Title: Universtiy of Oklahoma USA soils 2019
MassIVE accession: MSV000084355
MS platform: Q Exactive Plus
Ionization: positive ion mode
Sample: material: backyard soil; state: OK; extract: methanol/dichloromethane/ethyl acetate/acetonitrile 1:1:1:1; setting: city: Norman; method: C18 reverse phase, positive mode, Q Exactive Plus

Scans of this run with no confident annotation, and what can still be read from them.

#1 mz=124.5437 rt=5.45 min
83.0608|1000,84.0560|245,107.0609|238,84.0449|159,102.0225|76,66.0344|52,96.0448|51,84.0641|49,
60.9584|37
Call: No annotation.

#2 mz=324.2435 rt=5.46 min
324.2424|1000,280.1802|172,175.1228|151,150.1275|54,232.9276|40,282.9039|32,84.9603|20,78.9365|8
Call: [M+H]+ of C21H29N3; best candidate, uncertain: 4-[4-(diethylamino)benzenecarboximidoyl]-N,N-diethylaniline, CCN(CC)c1ccc(C(=N)c2ccc(N(CC)CC)cc2)cc1. Likely class: Benzene and substituted derivatives. Confidence 0.70.
Chance of each structure for C21H29N3 [M+H]+: 4-[4-(diethylamino)benzenecarboximidoyl]-N,N-diethylaniline, CCN(CC)c1ccc(C(=N)c2ccc(N(CC)CC)cc2)cc1, p=0.70; 4-[[4-(diethylamino)phenyl]iminomethyl]-N,N-diethylaniline, CCN(CC)c1ccc(C=Nc2ccc(N(CC)CC)cc2)cc1, p=0.03; other, p=0.27
Peak assignments: 150.1275 C10H16N+ loss of C11H14N2; 175.1228 C11H15N2+ loss of C10H15N; 280.1802 C18H22N3+ loss of C3H8; 324.2424 C21H30N3+ precursor

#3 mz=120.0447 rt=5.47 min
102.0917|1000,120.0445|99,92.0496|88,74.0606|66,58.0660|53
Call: Ion formula probably C7H6NO+. The call may need more than this one scan.

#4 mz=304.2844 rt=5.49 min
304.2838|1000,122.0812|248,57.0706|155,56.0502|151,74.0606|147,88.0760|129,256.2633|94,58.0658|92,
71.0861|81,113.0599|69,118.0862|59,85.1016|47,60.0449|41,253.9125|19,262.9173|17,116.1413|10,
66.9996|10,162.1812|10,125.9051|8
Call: C17H38NO3+; most likely C17H37NO3 as [M+H]+. No structure assigned. Confidence 0.83.
Chance of each structure for C17H37NO3 [M+H]+: N,N-bis(2-hydroxyethyl)tridecan-1-amine oxide, CCCCCCCCCCCCC[N+]([O-])(CCO)CCO, p=0.49; other, p=0.51
Peak assignments: 56.0502 C3H6N+; 57.0706 C4H9+; 58.0658 C3H8N+; 60.0449 C2H6NO+; 71.0861 C5H11+; 74.0606 C3H8NO+; 85.1016 C6H13+; 88.0760 C4H10NO+; 113.0599 C6H9O2+ loss of C11H29NO; 118.0862 C5H12NO2+ loss of C12H26O; 122.0812 C4H12NO3+ loss of C13H26; 256.2633 C16H34NO+ loss of CH4O2; 304.2838 C17H38NO3+ precursor

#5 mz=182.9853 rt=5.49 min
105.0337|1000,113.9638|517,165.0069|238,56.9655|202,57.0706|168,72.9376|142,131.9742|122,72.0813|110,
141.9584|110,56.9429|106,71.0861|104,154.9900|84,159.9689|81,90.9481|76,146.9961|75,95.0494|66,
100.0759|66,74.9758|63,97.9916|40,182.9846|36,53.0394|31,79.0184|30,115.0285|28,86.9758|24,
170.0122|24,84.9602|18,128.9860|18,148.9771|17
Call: Reads as inorganic or metal-containing ion. Confidence 0.80.

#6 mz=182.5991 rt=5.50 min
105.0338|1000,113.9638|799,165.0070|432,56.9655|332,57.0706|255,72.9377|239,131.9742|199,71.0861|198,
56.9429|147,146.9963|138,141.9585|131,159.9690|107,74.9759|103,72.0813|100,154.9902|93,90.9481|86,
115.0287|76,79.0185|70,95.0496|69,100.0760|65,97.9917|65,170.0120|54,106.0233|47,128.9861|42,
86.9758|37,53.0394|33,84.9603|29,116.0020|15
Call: No confident match or formula.

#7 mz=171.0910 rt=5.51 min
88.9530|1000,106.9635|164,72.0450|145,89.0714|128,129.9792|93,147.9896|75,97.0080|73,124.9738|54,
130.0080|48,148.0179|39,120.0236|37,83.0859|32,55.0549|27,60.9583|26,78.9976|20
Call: No confident match or formula.

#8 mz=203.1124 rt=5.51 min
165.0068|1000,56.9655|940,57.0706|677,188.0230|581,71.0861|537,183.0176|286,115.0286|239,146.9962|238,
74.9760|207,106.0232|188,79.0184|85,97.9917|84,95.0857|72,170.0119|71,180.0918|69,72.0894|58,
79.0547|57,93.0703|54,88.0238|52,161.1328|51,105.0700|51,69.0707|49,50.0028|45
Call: Small ions: 71.0861 C5H11+, 57.0706 C4H9+.

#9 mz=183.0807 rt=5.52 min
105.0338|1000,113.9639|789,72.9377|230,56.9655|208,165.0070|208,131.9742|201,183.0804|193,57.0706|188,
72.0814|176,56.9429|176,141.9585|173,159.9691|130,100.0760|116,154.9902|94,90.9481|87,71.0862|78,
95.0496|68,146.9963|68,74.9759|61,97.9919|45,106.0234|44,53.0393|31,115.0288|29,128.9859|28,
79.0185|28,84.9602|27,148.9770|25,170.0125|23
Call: [M+H]+ of C13H10O, probably Benzophenone, O=C(c1ccccc1)c1ccccc1. Much of the strong signal is not assigned to this ion.

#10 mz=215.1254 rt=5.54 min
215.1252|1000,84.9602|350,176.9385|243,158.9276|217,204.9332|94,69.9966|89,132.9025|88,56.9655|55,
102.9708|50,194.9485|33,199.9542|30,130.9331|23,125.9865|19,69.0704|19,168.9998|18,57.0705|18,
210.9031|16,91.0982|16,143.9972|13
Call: Reads as inorganic or metal-containing ion. Confidence 0.80.

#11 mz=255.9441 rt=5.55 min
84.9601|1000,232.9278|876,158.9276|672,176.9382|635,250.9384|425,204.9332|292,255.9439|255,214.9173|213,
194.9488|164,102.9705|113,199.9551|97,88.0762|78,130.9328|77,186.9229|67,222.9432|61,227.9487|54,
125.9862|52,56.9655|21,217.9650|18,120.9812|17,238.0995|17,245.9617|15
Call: Reads as inorganic or metal-containing ion. Confidence 0.80.

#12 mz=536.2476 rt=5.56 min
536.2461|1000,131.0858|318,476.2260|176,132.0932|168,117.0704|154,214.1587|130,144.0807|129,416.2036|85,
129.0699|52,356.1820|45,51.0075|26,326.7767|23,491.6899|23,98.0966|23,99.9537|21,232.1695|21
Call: Precursor loses C2H4O2 to 476.2260. Small ions: 144.0807 C10H10N+, 131.0858 C10H11+, 129.0699 C10H9+, 117.0704 C9H9+, 98.0966 C6H12N+. Candidate ion formulas, none certain: C25H39NNaO10+ 0.39.

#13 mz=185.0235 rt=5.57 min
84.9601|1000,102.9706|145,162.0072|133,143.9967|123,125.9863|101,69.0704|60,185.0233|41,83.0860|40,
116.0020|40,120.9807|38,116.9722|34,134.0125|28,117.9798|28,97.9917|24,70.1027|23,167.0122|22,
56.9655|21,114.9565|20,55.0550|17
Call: Likely calcium adduct ion: CaC5H9N2O3+. Confidence 0.93.

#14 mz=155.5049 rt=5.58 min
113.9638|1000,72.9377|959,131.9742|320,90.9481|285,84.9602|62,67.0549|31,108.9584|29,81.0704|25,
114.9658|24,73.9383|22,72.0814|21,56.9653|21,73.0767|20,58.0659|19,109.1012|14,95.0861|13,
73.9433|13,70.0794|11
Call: Reads as inorganic or metal-containing ion. Confidence 0.80.

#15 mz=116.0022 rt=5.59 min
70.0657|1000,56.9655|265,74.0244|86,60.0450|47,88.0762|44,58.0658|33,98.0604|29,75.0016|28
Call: Not annotated.

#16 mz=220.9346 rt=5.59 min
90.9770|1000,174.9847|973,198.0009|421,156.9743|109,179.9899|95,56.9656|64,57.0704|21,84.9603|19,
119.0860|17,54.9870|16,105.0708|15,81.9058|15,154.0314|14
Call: Reads as inorganic or metal-containing ion. Confidence 0.80.

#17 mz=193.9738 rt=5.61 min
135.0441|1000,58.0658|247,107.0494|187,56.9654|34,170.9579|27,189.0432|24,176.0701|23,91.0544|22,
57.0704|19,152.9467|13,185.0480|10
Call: Unassigned.

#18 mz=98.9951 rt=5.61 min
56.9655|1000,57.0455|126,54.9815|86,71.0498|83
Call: Reads as inorganic or metal-containing ion. This scan alone may not settle the call. Confidence 0.78.

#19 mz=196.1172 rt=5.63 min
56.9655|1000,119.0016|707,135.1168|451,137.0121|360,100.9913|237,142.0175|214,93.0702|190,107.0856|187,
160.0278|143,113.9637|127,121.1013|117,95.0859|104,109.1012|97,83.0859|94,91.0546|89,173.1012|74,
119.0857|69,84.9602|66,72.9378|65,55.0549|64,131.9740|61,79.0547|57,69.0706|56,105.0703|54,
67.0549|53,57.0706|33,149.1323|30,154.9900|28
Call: Small ions: 135.1168 C10H15+, 121.1013 C9H13+, 119.0857 C9H11+, 109.1012 C8H13+, 107.0856 C8H11+, 105.0703 C8H9+, 95.0859 C7H11+, 93.0702 C7H9+, 91.0546 C7H7+, 83.0859 C6H11+, 79.0547 C6H7+, 69.0706 C5H9+, 67.0549 C5H7+, 55.0549 C4H7+.
